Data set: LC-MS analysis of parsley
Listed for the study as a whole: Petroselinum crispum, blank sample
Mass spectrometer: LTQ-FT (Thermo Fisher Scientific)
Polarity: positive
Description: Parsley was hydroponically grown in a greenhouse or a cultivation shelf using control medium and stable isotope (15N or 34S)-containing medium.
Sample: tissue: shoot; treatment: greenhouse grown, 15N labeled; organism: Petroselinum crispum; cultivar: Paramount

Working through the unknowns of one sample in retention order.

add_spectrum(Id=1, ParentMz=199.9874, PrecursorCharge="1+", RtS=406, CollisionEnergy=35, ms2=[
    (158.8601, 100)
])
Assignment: Likely inorganic or metal-containing ion. A better scan would help confirm this. The spectrum may be mixed.

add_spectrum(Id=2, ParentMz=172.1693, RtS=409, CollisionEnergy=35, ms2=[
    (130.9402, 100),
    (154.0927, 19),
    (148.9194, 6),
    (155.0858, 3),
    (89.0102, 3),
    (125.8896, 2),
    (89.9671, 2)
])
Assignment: Tentative composition C10H22NO+. Much of the strong signal is not assigned to this ion.

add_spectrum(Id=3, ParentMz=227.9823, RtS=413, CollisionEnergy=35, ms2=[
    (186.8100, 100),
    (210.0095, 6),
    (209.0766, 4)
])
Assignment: Likely inorganic or metal-containing ion. A better scan would help confirm this.

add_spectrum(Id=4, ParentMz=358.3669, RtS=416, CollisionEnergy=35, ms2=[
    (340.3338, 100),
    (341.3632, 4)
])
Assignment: Tentative composition C22H48NO2+. A better scan would help confirm this.
Chance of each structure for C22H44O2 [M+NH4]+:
- Butyl stearate, CCCCCCCCCCCCCCCCCC(=O)OCCCC 0.19
- behenic-acid, CCCCCCCCCCCCCCCCCCCCCC(=O)O 0.03
- none of these 0.78

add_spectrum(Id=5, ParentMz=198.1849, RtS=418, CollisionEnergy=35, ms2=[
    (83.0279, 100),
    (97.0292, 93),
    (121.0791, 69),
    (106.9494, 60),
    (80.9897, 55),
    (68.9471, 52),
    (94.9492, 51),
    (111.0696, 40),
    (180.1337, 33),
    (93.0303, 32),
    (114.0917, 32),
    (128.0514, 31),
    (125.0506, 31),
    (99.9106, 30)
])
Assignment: Not annotated.

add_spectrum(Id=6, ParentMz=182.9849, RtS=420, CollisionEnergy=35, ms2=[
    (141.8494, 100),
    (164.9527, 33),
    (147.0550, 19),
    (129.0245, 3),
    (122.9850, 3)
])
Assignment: Likely inorganic or metal-containing ion. The spectrum may be mixed.

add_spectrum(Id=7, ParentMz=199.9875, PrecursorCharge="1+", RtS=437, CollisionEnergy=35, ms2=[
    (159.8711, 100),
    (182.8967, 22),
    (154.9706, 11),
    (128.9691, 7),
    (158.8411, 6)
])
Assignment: Likely inorganic or metal-containing ion.

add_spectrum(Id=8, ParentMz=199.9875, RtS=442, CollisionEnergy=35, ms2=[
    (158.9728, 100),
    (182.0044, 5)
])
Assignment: Likely inorganic or metal-containing ion. A better scan would help confirm this. The spectrum may be mixed.

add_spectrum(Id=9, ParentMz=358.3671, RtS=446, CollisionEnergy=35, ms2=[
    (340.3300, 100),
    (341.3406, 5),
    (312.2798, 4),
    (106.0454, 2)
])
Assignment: Tentative composition C22H48NO2+. Much of the strong signal is not assigned to this ion.

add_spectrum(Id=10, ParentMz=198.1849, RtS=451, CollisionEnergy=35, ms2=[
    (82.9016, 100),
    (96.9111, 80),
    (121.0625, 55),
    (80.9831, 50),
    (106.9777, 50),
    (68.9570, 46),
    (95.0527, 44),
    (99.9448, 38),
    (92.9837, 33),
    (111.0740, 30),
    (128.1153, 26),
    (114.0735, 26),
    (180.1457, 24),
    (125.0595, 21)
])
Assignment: Tentative composition C12H24NO+. Much of the strong signal is not assigned to this ion.

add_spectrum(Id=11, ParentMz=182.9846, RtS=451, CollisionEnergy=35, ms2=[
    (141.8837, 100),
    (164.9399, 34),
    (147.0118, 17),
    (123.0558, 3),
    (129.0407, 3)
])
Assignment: Likely inorganic or metal-containing ion. The spectrum may be mixed.

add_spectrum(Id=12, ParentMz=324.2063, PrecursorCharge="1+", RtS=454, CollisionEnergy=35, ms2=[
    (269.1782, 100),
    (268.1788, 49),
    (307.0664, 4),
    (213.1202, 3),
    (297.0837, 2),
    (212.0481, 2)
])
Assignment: Tentative composition C20H26N3O+. A better scan would help confirm this.
Annotated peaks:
- 269.1782 C18H23NO+•

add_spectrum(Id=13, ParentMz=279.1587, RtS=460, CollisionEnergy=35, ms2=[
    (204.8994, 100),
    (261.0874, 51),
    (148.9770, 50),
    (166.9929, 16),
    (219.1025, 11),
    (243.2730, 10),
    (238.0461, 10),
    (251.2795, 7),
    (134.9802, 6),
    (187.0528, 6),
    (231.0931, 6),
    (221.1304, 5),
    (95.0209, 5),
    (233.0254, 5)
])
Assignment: Tentative composition C16H23O4+. Much of the strong signal is not assigned to this ion.

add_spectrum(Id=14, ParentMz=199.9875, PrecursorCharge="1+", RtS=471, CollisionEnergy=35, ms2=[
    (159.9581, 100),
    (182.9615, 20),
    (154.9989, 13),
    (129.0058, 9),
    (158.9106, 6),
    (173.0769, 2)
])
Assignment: Likely inorganic or metal-containing ion. A better scan would help confirm this. The spectrum may be mixed.

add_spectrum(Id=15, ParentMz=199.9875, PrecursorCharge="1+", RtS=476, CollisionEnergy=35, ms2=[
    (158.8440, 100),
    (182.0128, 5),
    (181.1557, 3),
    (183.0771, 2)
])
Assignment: Likely inorganic or metal-containing ion. A better scan would help confirm this. The spectrum may be mixed.

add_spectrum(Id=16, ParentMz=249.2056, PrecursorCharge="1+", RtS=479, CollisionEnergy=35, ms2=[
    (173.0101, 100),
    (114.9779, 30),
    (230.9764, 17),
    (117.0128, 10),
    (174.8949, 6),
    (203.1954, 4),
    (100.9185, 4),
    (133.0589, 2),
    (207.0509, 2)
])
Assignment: Likely inorganic or metal-containing ion. A better scan would help confirm this.

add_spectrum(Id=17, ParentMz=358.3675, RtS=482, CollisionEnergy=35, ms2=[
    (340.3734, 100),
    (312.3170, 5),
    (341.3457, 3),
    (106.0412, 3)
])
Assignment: Tentative composition C22H48NO2+. Much of the strong signal is not assigned to this ion.

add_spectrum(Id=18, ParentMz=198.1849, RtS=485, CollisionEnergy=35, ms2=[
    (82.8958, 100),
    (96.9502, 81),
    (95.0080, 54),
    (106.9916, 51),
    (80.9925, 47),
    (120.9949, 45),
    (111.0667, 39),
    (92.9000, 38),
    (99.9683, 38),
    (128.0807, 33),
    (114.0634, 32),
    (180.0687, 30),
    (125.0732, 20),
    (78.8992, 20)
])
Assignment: Tentative composition C12H24NO+. Much of the strong signal is not assigned to this ion.

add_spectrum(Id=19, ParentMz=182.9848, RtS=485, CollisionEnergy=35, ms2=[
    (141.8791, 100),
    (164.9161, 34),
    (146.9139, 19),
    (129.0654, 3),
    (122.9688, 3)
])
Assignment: Likely inorganic or metal-containing ion. The spectrum may be mixed.

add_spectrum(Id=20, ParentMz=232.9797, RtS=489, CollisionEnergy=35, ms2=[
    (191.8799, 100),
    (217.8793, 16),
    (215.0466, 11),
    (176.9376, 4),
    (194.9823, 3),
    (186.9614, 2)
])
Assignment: Likely inorganic or metal-containing ion.

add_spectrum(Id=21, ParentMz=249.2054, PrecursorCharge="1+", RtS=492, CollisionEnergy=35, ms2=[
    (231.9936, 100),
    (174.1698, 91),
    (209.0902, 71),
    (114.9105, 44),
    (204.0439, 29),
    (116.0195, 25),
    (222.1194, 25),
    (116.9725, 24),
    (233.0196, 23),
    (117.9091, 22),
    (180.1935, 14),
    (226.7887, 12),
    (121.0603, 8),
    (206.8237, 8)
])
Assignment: Likely inorganic or metal-containing ion. A better scan would help confirm this.

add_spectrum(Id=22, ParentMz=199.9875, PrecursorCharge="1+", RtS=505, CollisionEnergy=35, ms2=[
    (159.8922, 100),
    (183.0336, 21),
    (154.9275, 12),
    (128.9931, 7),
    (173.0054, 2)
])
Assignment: Likely inorganic or metal-containing ion. A better scan would help confirm this.

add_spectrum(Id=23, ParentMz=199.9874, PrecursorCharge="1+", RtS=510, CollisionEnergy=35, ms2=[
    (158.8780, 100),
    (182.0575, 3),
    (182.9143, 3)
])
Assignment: Likely inorganic or metal-containing ion. A better scan would help confirm this. The spectrum may be mixed.

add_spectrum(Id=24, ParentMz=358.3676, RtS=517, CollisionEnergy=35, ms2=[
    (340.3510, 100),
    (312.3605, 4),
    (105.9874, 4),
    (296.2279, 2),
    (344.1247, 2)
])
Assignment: Tentative composition C22H48NO2+. Much of the strong signal is not assigned to this ion.

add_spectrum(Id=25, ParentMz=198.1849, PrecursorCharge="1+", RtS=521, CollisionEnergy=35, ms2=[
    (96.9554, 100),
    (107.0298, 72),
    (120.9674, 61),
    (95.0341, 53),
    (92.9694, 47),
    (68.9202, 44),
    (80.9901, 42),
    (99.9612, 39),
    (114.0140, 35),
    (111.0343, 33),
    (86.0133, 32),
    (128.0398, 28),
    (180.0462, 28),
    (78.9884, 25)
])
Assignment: Tentative composition C12H24NO+. A better scan would help confirm this. Much of the strong signal is not assigned to this ion.

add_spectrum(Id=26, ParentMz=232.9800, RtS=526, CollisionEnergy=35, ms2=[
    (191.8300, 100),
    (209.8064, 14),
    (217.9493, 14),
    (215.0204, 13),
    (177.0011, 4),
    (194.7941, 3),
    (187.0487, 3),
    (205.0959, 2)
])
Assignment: Likely inorganic or metal-containing ion.

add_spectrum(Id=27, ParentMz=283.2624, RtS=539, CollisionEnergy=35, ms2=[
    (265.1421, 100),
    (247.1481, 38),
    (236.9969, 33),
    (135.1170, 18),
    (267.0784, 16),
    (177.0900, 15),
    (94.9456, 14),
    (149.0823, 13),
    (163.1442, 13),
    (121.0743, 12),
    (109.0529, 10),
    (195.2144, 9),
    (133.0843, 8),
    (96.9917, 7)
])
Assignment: Tentative composition C18H35O2+. This spectrum alone may not be enough to confirm it. Much of the strong signal is not assigned to this ion.

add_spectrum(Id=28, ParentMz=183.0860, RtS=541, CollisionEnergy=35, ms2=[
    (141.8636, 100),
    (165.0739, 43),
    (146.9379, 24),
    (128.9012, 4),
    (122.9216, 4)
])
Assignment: Tentative composition C6H15O6+. Much of the strong signal is not assigned to this ion. The spectrum may be mixed.

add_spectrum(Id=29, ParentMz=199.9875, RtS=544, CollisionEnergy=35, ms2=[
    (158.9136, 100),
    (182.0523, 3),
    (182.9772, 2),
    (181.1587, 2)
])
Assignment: Likely inorganic or metal-containing ion. A better scan would help confirm this.
